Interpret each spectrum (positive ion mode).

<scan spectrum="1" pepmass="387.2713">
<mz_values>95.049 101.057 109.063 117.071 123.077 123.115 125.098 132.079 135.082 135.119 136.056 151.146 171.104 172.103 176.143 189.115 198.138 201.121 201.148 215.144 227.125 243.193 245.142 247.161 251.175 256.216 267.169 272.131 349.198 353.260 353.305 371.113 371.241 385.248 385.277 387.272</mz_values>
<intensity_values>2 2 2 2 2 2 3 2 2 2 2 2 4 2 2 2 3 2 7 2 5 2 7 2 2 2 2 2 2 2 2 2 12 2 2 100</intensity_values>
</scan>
Tentative composition C19H40NaO6+. This ion alone may not settle the call. Eluted at 5.9 min.

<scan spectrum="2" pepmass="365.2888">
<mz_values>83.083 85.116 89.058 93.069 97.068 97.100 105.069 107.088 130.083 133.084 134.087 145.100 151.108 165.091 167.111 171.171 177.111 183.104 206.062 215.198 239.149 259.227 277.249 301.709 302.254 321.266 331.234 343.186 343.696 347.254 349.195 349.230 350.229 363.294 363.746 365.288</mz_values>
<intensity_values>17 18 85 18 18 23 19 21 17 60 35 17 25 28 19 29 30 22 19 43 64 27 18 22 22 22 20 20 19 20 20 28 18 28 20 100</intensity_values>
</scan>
Tentative composition C19H41O6+. This scan alone may not settle the call. Much of the strong signal is not assigned to this ion. Eluted at 5.9 min.

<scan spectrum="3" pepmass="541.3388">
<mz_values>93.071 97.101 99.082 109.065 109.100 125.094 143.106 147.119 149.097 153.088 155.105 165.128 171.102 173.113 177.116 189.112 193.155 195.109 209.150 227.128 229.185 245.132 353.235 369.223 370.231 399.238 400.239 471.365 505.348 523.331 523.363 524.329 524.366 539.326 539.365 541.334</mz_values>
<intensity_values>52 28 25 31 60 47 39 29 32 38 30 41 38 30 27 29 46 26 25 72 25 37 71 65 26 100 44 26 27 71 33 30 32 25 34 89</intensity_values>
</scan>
Small ions: 171.102 C9H15O3+, 109.065 C7H9O+, 97.101 C7H13+, 93.071 C7H9+. Formula candidates: C30H45N4O5+ (78% of fragment height). Eluted at 5.9 min.

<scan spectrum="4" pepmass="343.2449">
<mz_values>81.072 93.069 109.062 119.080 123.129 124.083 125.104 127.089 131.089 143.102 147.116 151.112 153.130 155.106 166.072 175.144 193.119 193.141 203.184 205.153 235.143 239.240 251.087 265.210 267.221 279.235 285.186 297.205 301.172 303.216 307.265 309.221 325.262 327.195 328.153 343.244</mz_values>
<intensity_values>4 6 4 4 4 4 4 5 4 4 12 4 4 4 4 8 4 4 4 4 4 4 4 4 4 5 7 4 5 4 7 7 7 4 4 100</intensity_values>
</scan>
Tentative composition C17H36NaO5+. This ion alone may not settle the call. Eluted at 5.9 min.

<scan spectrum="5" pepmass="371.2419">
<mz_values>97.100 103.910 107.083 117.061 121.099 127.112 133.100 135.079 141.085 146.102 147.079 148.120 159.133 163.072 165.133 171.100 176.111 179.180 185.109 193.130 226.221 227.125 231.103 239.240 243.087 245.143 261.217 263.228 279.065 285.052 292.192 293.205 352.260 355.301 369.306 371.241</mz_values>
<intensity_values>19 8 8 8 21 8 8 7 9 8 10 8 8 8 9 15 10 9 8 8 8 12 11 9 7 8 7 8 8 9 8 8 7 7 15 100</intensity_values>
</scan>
Tentative composition C20H35O6+. This scan alone may not settle the call. Much of the strong signal is not assigned to this ion. Eluted at 5.9 min.

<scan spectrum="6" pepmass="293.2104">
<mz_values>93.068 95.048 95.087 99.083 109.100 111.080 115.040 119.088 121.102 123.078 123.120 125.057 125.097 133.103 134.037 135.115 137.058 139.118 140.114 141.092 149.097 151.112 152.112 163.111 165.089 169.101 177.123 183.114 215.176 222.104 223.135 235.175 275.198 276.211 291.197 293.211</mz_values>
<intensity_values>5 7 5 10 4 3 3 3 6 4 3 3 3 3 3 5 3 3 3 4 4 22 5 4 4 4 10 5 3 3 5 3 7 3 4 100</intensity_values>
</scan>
Tentative composition C18H29O3+. Eluted at 5.9 min.

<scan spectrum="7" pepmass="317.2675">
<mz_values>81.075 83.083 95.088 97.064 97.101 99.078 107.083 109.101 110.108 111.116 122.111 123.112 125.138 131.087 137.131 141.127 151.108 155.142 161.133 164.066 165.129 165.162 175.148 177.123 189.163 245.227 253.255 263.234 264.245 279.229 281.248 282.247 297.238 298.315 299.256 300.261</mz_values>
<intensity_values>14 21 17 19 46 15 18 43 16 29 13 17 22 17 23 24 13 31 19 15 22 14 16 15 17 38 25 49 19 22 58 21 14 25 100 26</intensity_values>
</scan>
Tentative composition C18H37O4+. Eluted at 5.9 min.

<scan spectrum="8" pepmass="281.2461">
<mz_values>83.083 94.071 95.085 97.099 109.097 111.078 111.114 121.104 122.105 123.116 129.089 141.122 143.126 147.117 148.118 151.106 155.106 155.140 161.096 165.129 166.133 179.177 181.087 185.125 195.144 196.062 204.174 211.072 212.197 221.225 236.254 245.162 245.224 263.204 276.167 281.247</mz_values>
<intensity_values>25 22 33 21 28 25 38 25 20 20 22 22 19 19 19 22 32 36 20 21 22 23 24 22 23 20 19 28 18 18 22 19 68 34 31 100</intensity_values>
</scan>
Tentative composition C18H33O2+. This scan alone may not settle the call. Much of the strong signal is not assigned to this ion. Eluted at 5.9 min.

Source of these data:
Listed for the study as a whole: Homo sapiens, environmental samples
Acquired on: maXis
Preparation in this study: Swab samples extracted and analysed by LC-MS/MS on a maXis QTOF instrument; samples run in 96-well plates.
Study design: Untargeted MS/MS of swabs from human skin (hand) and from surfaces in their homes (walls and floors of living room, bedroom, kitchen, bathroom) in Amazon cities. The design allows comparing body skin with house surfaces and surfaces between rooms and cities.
Material: house wall surface
Study: Amazon skin and environmental samples
Accession: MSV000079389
